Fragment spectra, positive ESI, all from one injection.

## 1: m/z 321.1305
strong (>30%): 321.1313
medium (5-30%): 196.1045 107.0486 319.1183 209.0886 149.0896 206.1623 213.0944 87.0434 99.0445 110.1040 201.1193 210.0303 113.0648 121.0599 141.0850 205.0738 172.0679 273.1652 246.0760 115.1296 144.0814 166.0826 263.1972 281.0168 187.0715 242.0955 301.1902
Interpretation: Tentative composition C15H22NaO6+. This scan alone may not settle the call. RT 3.5 min.

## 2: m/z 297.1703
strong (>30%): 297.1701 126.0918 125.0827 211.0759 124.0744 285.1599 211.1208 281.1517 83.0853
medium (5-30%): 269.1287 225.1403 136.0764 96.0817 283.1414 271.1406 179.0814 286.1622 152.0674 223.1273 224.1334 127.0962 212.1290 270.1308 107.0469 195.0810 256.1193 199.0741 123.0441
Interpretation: By mass alone: 126.0918 C7H12NO+, 123.0441 C7H7O2+, 83.0853 C6H11+. Formula: undetermined. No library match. RT 3.5 min.

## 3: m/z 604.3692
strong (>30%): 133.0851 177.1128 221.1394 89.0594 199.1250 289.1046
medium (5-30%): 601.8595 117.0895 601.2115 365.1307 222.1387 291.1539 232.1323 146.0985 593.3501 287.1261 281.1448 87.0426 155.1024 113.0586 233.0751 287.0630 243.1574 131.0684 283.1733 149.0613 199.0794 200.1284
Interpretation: The ion is C30H54NO11+. This scan alone may not settle the call. RT 3.5 min.

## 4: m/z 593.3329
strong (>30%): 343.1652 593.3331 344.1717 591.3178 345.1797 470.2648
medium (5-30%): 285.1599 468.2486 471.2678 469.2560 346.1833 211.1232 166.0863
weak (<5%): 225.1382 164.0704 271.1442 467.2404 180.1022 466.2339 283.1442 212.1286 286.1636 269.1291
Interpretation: Ion C33H45N4O6+, likely [M+H]+ of C33H44N4O6; structure open. Likely class: Tetrapyrroles and derivatives. RT 3.5 min.
Assigned peaks: 166.0863: C9H12NO2+; 211.1232: C14H15N2+; 225.1382: C15H17N2+; 285.1599: C17H21N2O2+; 343.1652: C19H23N2O4+; 344.1717: C19H24N2O4+•; 345.1797: C19H25N2O4+; 468.2486: C26H34N3O5+; 469.2560: C28H37O6+; 470.2648: C26H36N3O5+; 593.3331: precursor
Chance of each structure for C33H44N4O6 [M+H]+: 0.12 CCC1=C(C)C(=O)NC1CC1=NC(=Cc2[nH]c(CC3NC(=O)C(CC)C3C)c(C)c2CCC(=O)O)C(CCC(=O)O)=C1C (in silico); 0.04 CCC=C(C)C(Cc1[nH]c(C=C2N=C(CC3NC(=O)C(C)=C3CC)C(C)=C2CCC(=O)O)c(CCC(=O)O)c1C)NC=O; 0.84 none of these

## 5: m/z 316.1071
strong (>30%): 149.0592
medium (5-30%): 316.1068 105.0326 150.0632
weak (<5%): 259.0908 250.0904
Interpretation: Formula: undetermined. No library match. RT 3.5 min.

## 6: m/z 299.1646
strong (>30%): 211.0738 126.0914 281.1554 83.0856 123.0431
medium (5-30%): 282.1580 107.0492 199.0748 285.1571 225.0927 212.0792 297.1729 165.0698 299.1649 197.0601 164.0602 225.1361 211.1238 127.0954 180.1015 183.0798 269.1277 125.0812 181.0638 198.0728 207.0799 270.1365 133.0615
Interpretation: The ion is C19H23O3+. This scan alone may not settle the call. RT 3.5 min.

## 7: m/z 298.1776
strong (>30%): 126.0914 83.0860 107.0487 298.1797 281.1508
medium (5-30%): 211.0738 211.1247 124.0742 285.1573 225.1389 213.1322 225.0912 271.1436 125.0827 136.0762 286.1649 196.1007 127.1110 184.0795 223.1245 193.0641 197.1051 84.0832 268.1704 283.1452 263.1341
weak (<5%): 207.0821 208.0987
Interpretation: Tentative composition C17H25NNaO2+. RT 3.5 min.
Assigned peaks: 83.0860: C6H11+; 107.0487: C7H7O+; 126.0914: C7H12NO+; 127.1110: C8H15O+; 136.0762: C8H10NO+; 281.1508: C17H22NaO2+; 298.1797: precursor

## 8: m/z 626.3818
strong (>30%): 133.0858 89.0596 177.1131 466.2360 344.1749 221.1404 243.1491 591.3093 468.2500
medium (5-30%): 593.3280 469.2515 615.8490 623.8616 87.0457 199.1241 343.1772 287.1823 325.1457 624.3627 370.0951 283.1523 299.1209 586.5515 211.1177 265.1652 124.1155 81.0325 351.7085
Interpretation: By mass alone: 133.0858 C6H13O3+, 89.0596 C4H9O2+. Commonly read as 133.0858 (polyethylene glycol unit), 89.0596 (polyethylene glycol unit), though other structures fit. Formula: undetermined. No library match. RT 3.5 min.

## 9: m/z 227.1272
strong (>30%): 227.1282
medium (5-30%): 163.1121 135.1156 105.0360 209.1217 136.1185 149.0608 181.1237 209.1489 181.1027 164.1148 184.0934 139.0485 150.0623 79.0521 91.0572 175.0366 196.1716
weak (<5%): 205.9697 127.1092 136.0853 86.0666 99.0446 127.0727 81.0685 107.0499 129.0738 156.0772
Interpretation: Tentative composition C12H19O4+. RT 3.5 min.

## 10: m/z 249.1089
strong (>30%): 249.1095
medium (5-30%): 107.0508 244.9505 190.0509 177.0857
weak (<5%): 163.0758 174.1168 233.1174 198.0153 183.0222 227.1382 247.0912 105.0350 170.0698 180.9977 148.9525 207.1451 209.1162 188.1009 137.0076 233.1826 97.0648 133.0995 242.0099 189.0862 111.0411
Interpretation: Tentative composition C12H18NaO4+. This scan alone may not settle the call. RT 3.5 min.

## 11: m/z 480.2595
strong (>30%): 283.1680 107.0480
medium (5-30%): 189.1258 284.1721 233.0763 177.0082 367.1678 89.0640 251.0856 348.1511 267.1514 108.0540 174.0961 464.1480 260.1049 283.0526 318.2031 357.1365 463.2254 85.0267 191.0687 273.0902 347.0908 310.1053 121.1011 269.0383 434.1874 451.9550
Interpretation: [M+NH4]+ of C25H34O8; a weak lead is OCC1OC(OC(CCCCc2ccc(O)cc2)CCc2ccc(O)cc2)C(O)C(O)C1O or something close to it. RT 3.6 min.
Assigned peaks: 107.0480: C7H7O+; 121.1011: C9H13+; 189.1258: C13H17O+; 191.0687: C11H11O3+; 251.0856: C20H11+; 260.1049: C18H14NO+; 283.1680: C19H23O2+
Chance of each structure for C25H34O8 [M+NH4]+: 0.20 OCC1OC(OC(CCCCc2ccc(O)cc2)CCc2ccc(O)cc2)C(O)C(O)C1O; 0.05 OCC1OC(Oc2ccc(CCCCC(O)CCc3ccc(O)cc3)cc2)C(O)C(O)C1O; 0.75 none of these

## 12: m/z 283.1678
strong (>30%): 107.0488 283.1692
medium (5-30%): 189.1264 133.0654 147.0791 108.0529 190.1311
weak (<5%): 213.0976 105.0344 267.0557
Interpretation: Ion C19H23O2+, likely [M+H]+ of C19H22O2; structure open. This scan alone may not settle the call. RT 3.6 min.
Assigned peaks: 107.0488: C7H7O+; 133.0654: C9H9O+; 147.0791: C10H11O+; 189.1264: C13H17O+; 283.1692: precursor

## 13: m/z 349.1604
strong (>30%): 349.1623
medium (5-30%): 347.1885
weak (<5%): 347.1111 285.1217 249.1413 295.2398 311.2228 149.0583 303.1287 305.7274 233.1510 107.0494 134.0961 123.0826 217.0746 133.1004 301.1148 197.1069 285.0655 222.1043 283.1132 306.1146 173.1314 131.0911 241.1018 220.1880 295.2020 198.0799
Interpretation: By mass alone: 173.1314 C13H17+, 134.0961 C9H12N+, 133.1004 C10H13+, 107.0494 C7H7O+. Formula: undetermined. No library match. RT 3.6 min.

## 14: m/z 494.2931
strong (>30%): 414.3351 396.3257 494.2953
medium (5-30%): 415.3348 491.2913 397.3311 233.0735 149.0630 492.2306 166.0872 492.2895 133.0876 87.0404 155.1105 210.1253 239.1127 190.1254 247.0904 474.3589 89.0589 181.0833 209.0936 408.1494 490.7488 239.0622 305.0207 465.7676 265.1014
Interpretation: Tentative composition C27H44NO5S+. RT 3.6 min.

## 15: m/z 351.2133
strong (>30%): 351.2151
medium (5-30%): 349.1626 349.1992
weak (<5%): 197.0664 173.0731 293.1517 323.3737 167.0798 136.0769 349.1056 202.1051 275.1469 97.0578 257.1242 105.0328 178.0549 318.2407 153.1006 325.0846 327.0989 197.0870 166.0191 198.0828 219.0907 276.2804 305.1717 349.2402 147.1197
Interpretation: Tentative composition C18H32NaO5+. This scan alone may not settle the call. RT 3.6 min.

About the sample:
Organism: Homo sapiens
Mass spectrometer: maXis
Material: feces
Project: Danone fermentation study
